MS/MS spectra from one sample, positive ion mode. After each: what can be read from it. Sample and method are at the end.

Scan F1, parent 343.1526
Large, above 15% of base peak: [105.0329 [C7H5O+]	163.0763 [C10H11O2+]]
Small, below 15%: [98.0603	105.0724	108.8610	147.0787	149.0346	149.0651	164.0802	177.0894 [C11H13O2+]	178.0933	179.0767	203.1126	226.9286	233.0347	269.0678	281.1711	283.2813	289.0348	341.1203]
-> Likely Di(propylene glycol) dibenzoate, CC(COCC(C)OC(=O)c1ccccc1)OC(=O)c1ccccc1 or a close isomer (C20H22O5, [M+H]+). This scan alone may not settle the call. Eluted at 5.7 min.
Ranked candidates for C20H22O5 [M+H]+: Di(propylene glycol) dibenzoate, CC(COCC(C)OC(=O)c1ccccc1)OC(=O)c1ccccc1 48%; 3-(3-benzoyloxypropoxy)propyl benzoate, O=C(OCCCOCCCOC(=O)c1ccccc1)c1ccccc1 7%; 2-(2-benzoyloxypropoxy)propyl benzoate, CC(COC(=O)c1ccccc1)OCC(C)OC(=O)c1ccccc1 6%; other 39%

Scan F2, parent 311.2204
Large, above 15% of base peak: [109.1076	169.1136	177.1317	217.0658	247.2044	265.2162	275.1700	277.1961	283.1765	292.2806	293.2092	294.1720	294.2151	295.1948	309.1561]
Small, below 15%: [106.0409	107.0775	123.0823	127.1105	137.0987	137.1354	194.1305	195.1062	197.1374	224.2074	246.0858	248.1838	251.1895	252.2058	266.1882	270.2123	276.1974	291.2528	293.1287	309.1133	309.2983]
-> Ion formula probably C18H31O4+. Some main peaks are unassigned, so the spectrum may be mixed. Eluted at 5.7 min.

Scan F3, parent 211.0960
Large, above 15% of base peak: [105.0337 [C7H5O+ benzoyl]	149.0580 [C9H9O2+ (C2H6O2 lost)]	150.0736	153.0917 [C9H13O2+ (C2H2O2 lost)]	175.1539]
Small, below 15%: [83.0402	105.0145	167.0116	193.1152]
-> [M+H]+ of C11H14O4, probably 2-(2-Hydroxyethoxy)ethyl benzoate, O=C(OCCOCCO)c1ccccc1. Class: Benzene and substituted derivatives. This scan alone may not settle the call. Eluted at 5.8 min.
Ranked candidates for C11H14O4 [M+H]+: 2-(2-Hydroxyethoxy)ethyl benzoate, O=C(OCCOCCO)c1ccccc1 77%; other 23%

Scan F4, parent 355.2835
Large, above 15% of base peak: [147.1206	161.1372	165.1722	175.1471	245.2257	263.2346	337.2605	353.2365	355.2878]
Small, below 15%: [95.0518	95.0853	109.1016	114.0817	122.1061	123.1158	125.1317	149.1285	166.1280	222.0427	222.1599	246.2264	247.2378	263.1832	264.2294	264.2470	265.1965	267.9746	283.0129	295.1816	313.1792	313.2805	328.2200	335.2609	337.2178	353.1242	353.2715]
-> Probably MG 18:2, C21H38O4, as [M+H]+. Eluted at 5.8 min.

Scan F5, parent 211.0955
Large, above 15% of base peak: [105.0180 [C3H5O4+]	105.0365	149.0578 [C9H9O2+ (C2H6O2 lost)]	211.0984 [C11H15O4+ (precursor)]]
Small, below 15%: [150.0594	151.0613]
-> [M+H]+ of C11H14O4, probably 2-(2-Hydroxyethoxy)ethyl benzoate, O=C(OCCOCCO)c1ccccc1. Eluted at 5.8 min.
Ranked candidates for C11H14O4 [M+H]+: 2-(2-Hydroxyethoxy)ethyl benzoate, O=C(OCCOCCO)c1ccccc1 71%; other 29%

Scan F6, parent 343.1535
Large, above 15% of base peak: [163.0734 [C10H11O2+]]
Small, below 15%: [97.1045	105.0327 [C7H5O+]	163.1617	164.0771	203.1189	209.1212	231.0233	277.0495	278.2122	292.2194	310.2464	311.1699	326.1054	327.0953	341.0637	341.2853]
-> Likely Di(propylene glycol) dibenzoate, CC(COCC(C)OC(=O)c1ccccc1)OC(=O)c1ccccc1 or a close isomer (C20H22O5, [M+H]+). This scan alone may not settle the call. Eluted at 5.8 min.
Ranked candidates for C20H22O5 [M+H]+: Di(propylene glycol) dibenzoate, CC(COCC(C)OC(=O)c1ccccc1)OC(=O)c1ccccc1 47%; 2-(2-benzoyloxypropoxy)propyl benzoate, CC(COC(=O)c1ccccc1)OCC(C)OC(=O)c1ccccc1 10%; other 43%

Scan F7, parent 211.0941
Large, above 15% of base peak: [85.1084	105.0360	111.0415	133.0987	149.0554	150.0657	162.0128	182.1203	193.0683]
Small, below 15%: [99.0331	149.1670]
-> Composition C11H15O4+; not identified further. This scan alone may not settle the call. Some main peaks are unassigned, so the spectrum may be mixed. Eluted at 5.8 min.

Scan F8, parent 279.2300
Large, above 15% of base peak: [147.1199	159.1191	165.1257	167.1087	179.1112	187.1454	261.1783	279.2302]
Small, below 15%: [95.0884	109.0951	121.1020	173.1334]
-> Composition C18H31O2+; not identified further. This scan alone may not settle the call. Eluted at 5.8 min.

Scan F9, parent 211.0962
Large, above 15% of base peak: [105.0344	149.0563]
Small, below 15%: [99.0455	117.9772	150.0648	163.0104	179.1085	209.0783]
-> Composition C11H15O4+; not identified further. This scan alone may not settle the call. Some main peaks are unassigned, so the spectrum may be mixed. Eluted at 5.8 min.

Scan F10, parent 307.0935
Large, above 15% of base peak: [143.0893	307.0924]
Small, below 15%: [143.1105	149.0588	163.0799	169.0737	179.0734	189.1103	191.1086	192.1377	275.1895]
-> Ion formula probably C17H16NaO4+. This scan alone may not settle the call. Eluted at 5.8 min.

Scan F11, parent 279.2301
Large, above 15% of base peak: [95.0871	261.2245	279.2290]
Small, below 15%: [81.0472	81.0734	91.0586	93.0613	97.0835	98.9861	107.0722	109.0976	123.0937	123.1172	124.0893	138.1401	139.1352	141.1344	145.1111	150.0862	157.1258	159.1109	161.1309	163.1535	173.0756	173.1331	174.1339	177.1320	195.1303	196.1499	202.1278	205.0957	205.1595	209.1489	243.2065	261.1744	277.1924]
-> Composition C18H31O2+; not identified further. Eluted at 5.9 min.

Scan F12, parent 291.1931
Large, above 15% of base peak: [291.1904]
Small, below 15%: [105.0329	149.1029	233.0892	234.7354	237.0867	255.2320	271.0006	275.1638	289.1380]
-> Ion formula probably C16H28NaO3+. Another ion of the same compound would help confirm this. Eluted at 5.9 min.

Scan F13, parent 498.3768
Large, above 15% of base peak: [236.1500 [C10H22NO5+]	498.3762 [C28H52NO6+ (precursor)]]
Small, below 15%: [115.1160	121.1082	141.0940	160.9874	162.1114	177.1185	180.1456	191.1635 [C10H23O3+]	194.0206	200.1128	218.1351	235.2007	236.0642	237.1499 [C14H21O3+]	238.1565	239.1045 [C16H15O2+]	244.0737	245.1077	246.1516 [C15H20NO2+]	287.0498	305.2145	337.1087	337.2675	339.1775	339.2027	359.2517	437.3492	462.3347	479.3499	480.3725 [C28H50NO5+ (H2O lost)]	481.3437	495.3682	496.1757	496.3266]
-> Ion formula probably C28H52NO6+. Eluted at 5.9 min.

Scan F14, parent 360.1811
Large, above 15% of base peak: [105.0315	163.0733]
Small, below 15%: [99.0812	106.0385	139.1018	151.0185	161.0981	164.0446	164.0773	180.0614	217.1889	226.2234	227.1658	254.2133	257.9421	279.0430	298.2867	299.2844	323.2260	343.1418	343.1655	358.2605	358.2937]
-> Ion formula probably C20H26NO5+. This scan alone may not settle the call. Some main peaks are unassigned, so the spectrum may be mixed. Eluted at 5.9 min.

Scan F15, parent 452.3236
Large, above 15% of base peak: [145.1221 [C8H17O2+]	155.0672	163.1330 [C8H19O3+]	217.1072 [C10H17O5+]	255.1537	273.1716	317.1945	318.2030	435.2942 [C22H43O8+ (NH3 lost)]	452.3243 [C22H46NO8+ (precursor)]]
Small, below 15%: [89.0487	90.0657	101.1000	107.0668	145.0964	146.1238	157.0904	158.0936	159.0712	164.1385	173.0809 [C8H13O4+]	207.1032 [C12H15O3+]	247.1660	257.2325	261.1358	270.1728	291.1886	317.1415	318.2364	319.2021	419.3354	435.2077	436.2908 [C21H42NO8+ (CH4 lost)]	437.3279	439.1586	450.2944]
-> Composition C22H46NO8+; not identified further. Eluted at 6.0 min.

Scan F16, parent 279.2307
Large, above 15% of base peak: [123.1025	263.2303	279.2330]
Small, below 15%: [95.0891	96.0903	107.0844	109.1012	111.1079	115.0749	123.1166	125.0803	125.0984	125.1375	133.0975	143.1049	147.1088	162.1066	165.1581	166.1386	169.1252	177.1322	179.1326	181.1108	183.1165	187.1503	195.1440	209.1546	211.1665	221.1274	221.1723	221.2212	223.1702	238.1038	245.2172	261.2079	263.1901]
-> Ion formula probably C18H31O2+. This scan alone may not settle the call. Eluted at 6.0 min.

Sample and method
Source given for the study: environmental samples
Acquired on: maXis
Study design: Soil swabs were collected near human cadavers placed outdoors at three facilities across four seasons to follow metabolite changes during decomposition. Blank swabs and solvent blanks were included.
Treatment: cadaver decomposition
Method: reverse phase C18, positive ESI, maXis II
Material: soil swab near human cadaver
Setting: temperate forest facility
Data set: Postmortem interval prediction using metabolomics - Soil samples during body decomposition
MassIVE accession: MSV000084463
